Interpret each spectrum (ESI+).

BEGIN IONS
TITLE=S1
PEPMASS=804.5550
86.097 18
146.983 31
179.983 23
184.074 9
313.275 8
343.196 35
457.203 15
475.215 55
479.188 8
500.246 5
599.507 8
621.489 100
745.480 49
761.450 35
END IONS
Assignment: Likely the lipid PC 36:4 (C44H80NO8P, [M+Na]+). (p = 0.77). RT 9.5 min. Energy setting: 25.
Annotated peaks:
500.246: C24H39NO8P+
457.203: C22H34O8P+
343.196: C24H25NO+•
179.983: C5H4NNaO3P+
146.983: C2H5NaO4P+
86.097: C5H12N+

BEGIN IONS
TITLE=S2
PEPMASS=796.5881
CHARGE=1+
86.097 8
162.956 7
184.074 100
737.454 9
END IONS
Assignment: Best ion formula, uncertain: C45H83NO8P+. (p = 0.88). RT 9.5 min. Energy setting: 25.
Annotated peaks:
184.074: C5H15NO4P+
86.097: C5H12N+

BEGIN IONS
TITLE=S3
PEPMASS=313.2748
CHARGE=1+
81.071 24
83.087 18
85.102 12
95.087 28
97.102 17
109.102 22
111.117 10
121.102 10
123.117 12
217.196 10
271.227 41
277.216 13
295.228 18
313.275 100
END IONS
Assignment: Ion formula C19H37O3+; adduct and structure open. (p = 0.99). RT 9.6 min. Energy setting: 25.
Annotated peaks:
313.275: precursor
123.117: C9H15+
121.102: C9H13+
111.117: C8H15+
109.102: C8H13+
97.102: C7H13+
95.087: C7H11+
85.102: C6H13+
83.087: C6H11+
81.071: C6H9+

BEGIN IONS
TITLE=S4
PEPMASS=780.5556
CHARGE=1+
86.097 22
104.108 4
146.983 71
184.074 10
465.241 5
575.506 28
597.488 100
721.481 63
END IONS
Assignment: Ion formula C42H80NNaO8P+; adduct and structure open. RT 9.6 min. Energy setting: 25.

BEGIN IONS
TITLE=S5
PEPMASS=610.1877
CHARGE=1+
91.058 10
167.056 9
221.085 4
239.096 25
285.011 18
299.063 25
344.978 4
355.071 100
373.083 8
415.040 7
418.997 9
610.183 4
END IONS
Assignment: Likely siloxane background ion. (p = 0.95). RT 9.6 min. Energy setting: 25.

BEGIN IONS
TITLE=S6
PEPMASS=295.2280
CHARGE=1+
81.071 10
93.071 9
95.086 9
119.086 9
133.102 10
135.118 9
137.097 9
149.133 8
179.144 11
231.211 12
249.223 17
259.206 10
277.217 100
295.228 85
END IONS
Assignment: Likely formula C18H30O3 ([M+H]+, ion C18H31O3+). RT 9.6 min. Energy setting: 25.

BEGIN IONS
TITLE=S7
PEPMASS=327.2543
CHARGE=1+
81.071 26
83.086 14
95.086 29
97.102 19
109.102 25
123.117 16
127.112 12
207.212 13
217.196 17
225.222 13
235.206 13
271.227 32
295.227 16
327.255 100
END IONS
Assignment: Ion formula C19H35O4+; adduct and structure open. (p = 0.97). RT 9.6 min. Energy setting: 25.
Annotated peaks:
327.255: precursor
225.222: C15H29O+
207.212: C15H27+
127.112: C8H15O+
123.117: C9H15+
109.102: C8H13+
97.102: C7H13+
95.086: C7H11+
83.086: C6H11+
81.071: C6H9+

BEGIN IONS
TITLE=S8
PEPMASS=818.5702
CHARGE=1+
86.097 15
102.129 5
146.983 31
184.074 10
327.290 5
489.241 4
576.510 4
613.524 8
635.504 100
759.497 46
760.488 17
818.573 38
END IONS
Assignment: Best ion formula, uncertain: C45H82NNaO8P+. (p = 0.61). RT 9.6 min. Energy setting: 25.
Annotated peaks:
818.573: precursor
759.497: C42H73NaO8P+
613.524: C40H69O4+
146.983: C2H5NaO4P+
102.129: C6H16N+
86.097: C5H12N+

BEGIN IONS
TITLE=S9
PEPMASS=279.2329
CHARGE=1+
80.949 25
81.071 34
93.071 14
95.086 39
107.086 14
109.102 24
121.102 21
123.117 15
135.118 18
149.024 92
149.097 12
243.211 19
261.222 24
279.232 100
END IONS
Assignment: Ion formula C18H31O2+; adduct and structure open. (p = 1.00). RT 9.6 min. Energy setting: 25.
Annotated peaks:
279.232: precursor
149.097: C10H13O+
135.118: C10H15+
123.117: C9H15+
121.102: C9H13+
109.102: C8H13+
107.086: C8H11+
95.086: C7H11+
93.071: C7H9+
81.071: C6H9+

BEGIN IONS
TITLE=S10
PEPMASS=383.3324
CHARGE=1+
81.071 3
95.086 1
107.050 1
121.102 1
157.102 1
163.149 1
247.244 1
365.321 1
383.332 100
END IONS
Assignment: Tentatively 3,5-cholestadien-7-one, CC(C)CCCC(C)C1CCC2C3C(=O)C=C4C=CCCC4(C)C3CCC12C (C27H42O, [M+H]+). (p = 0.51). RT 9.6 min. Energy setting: 25.
Chance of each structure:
3,5-cholestadien-7-one, CC(C)CCCC(C)C1CCC2C3C(=O)C=C4C=CCCC4(C)C3CCC12C as [M+H]+ 0.51
CC(C)CCCC(C)C1CCC2C3=CC=C4CC(=O)CCC4(C)C3CCC21C as [M+H]+ 0.13
7-Oxocholesterol, CC(C)CCCC(C)C1CCC2C3C(=O)C=C4CC(O)CCC4(C)C3CCC12C as [M+H-H2O]+ 0.04
CC(C)CCCC(C)C1CCC2C3C(C=O)=C4C=CCCC4(C)C3CCC12C as [M+H]+ 0.04
not listed 0.28
Annotated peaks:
383.332: precursor
247.244: C18H31+
163.149: C12H19+
157.102: C12H13+
121.102: C9H13+
107.050: C7H7O+
95.086: C7H11+
81.071: C6H9+

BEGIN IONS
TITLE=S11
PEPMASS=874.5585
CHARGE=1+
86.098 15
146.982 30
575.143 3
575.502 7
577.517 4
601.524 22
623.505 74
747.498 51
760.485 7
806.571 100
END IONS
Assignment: Best ion formula, uncertain: C47H82NNaO10P+. Another ion of the same compound would help confirm this. RT 9.6 min. Energy setting: 25.

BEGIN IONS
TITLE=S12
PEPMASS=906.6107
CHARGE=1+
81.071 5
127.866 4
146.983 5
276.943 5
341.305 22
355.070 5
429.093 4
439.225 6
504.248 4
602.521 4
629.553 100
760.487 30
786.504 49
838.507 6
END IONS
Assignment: Likely formula C47H85O13P ([M+NH4]+, ion C47H89NO13P+). RT 9.6 min. Energy setting: 25.

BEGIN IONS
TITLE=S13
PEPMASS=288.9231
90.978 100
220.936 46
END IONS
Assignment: Likely inorganic or metal-containing ion. (p = 0.65). RT 9.7 min. Energy setting: 25.

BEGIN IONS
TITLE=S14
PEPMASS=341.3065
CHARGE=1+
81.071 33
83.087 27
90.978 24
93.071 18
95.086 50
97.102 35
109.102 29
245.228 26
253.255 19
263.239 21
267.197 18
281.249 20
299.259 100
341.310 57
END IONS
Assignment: Ion formula C21H41O3+; adduct and structure open. Possibly formed in the source. (p = 0.99). RT 9.7 min. Energy setting: 25.
Annotated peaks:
341.310: precursor
263.239: C18H31O+
253.255: C17H33O+
245.228: C18H29+
109.102: C8H13+
97.102: C7H13+
95.086: C7H11+
93.071: C7H9+
83.087: C6H11+
81.071: C6H9+

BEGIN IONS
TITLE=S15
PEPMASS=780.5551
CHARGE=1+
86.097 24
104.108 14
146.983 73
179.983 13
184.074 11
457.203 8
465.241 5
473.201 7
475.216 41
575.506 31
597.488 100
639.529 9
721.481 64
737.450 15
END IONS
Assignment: Ion formula C42H80NNaO8P+; adduct and structure open. RT 9.7 min. Energy setting: 25.

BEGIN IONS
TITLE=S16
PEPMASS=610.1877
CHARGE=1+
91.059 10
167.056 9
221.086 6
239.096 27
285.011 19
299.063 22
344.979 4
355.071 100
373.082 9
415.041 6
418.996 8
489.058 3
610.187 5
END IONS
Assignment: Likely siloxane background ion. (p = 0.95). RT 9.7 min. Energy setting: 25.

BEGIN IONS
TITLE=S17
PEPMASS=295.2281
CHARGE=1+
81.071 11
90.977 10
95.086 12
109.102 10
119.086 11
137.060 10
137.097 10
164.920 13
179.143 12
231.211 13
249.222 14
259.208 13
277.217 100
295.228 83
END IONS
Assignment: Likely formula C18H30O3 ([M+H]+, ion C18H31O3+). RT 9.7 min. Energy setting: 25.

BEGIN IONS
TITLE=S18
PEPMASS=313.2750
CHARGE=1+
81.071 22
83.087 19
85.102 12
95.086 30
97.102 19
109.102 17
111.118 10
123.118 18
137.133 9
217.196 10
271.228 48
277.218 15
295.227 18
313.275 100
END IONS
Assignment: Ion formula C19H37O3+; adduct and structure open. Possibly formed in the source. (p = 0.99). RT 9.7 min. Energy setting: 25.
Annotated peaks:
313.275: precursor
217.196: C16H25+
137.133: C10H17+
123.118: C9H15+
111.118: C8H15+
109.102: C8H13+
97.102: C7H13+
95.086: C7H11+
85.102: C6H13+
83.087: C6H11+
81.071: C6H9+

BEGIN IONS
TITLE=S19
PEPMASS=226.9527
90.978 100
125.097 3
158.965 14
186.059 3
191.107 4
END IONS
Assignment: Reads as salt cluster ion (C3HO4F3Na3+). (p = 0.97). RT 9.7 min. Energy setting: 25.

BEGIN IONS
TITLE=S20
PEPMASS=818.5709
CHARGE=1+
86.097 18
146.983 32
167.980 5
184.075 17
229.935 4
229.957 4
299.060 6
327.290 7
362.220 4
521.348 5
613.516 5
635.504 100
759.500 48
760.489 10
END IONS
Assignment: Best ion formula, uncertain: C45H82NNaO8P+. (p = 0.61). RT 9.7 min. Energy setting: 25.
Annotated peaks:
759.500: C42H73NaO8P+
146.983: C2H5NaO4P+
86.097: C5H12N+

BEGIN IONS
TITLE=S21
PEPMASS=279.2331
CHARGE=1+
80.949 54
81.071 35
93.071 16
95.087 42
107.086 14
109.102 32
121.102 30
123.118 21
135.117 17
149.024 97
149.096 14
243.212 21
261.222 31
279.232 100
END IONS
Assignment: Ion formula C18H31O2+; adduct and structure open. Likely class: Fatty Acyls. (p = 1.00) The spectrum may be mixed. RT 9.7 min. Energy setting: 25.
Annotated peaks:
279.232: precursor
243.212: C18H27+
135.117: C10H15+
123.118: C9H15+
121.102: C9H13+
109.102: C8H13+
107.086: C8H11+
95.087: C7H11+
93.071: C7H9+
81.071: C6H9+

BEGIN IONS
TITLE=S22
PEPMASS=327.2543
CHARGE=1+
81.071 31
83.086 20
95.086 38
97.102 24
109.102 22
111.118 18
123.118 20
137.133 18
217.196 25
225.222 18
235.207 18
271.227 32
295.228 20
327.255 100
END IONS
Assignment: Ion formula C19H35O4+; adduct and structure open. A better scan would help confirm this. (p = 0.95). RT 9.7 min. Energy setting: 25.
Annotated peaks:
327.255: precursor
225.222: C15H29O+
217.196: C16H25+
137.133: C10H17+
123.118: C9H15+
111.118: C8H15+
109.102: C8H13+
97.102: C7H13+
95.086: C7H11+
83.086: C6H11+
81.071: C6H9+

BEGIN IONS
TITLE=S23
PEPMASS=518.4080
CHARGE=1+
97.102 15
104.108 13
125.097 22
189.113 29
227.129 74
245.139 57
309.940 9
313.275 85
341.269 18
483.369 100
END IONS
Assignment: Ion formula C28H56NO7+; adduct and structure open. RT 9.7 min. Energy setting: 25.

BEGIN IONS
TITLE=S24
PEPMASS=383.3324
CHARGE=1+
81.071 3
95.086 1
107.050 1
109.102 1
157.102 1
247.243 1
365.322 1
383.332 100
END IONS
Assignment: Tentatively 3,5-cholestadien-7-one, CC(C)CCCC(C)C1CCC2C3C(=O)C=C4C=CCCC4(C)C3CCC12C (C27H42O, [M+H]+). (p = 0.51). RT 9.7 min. Energy setting: 25.
Chance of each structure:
3,5-cholestadien-7-one, CC(C)CCCC(C)C1CCC2C3C(=O)C=C4C=CCCC4(C)C3CCC12C as [M+H]+ 0.51
CC(C)CCCC(C)C1CCC2C3=CC=C4CC(=O)CCC4(C)C3CCC21C as [M+H]+ 0.13
7-Oxocholesterol, CC(C)CCCC(C)C1CCC2C3C(=O)C=C4CC(O)CCC4(C)C3CCC12C as [M+H-H2O]+ 0.04
CC(C)CCCC(C)C1CCC2C3C(C=O)=C4C=CCCC4(C)C3CCC12C as [M+H]+ 0.04
not listed 0.28
Annotated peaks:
383.332: precursor
157.102: C12H13+
109.102: C8H13+
107.050: C7H7O+
95.086: C7H11+
81.071: C6H9+

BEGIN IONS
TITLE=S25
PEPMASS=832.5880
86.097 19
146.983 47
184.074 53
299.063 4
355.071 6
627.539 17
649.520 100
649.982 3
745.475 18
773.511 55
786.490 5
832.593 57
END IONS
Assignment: Ion formula C46H84NNaO8P+; adduct and structure open. RT 9.8 min. Energy setting: 25.

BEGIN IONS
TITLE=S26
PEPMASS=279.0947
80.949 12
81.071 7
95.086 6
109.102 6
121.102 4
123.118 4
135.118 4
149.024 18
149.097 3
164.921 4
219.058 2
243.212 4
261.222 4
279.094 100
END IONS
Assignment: Best ion formula, uncertain: C18H16OP+. This spectrum alone may not be enough to confirm it. The spectrum may be mixed. RT 9.8 min. Energy setting: 25.

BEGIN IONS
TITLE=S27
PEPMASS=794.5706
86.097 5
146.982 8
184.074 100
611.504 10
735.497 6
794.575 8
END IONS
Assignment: Best ion formula, uncertain: C43H82NNaO8P+. (p = 0.67). RT 9.8 min. Energy setting: 25.
Annotated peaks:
794.575: precursor
735.497: C40H73NaO8P+
146.982: C2H5NaO4P+
86.097: C5H12N+

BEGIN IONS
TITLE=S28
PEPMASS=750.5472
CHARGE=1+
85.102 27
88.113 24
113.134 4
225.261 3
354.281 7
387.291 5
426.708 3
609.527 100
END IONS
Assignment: Ion formula C43H77NO7P+; adduct and structure open. RT 9.8 min. Energy setting: 25.

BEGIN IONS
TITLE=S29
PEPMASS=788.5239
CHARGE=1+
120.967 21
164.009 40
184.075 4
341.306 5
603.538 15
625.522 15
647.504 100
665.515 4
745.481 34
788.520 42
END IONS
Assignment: Best ion formula, uncertain: C43H76NNaO8P+. RT 9.8 min. Energy setting: 25.

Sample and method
Sample origin: Mus musculus
Instrument: Thermo Q Exactive Plus Orbitrap
Sample metadata: method: positive mode, reversed phase C18; time: 16 weeks; genotype: wild type; material: liver; treatment: normal diet; chromatography: Reversed phase; ACQUITY UPLC CSH C18 (100 x 2.1mm,1.7um)
Dataset: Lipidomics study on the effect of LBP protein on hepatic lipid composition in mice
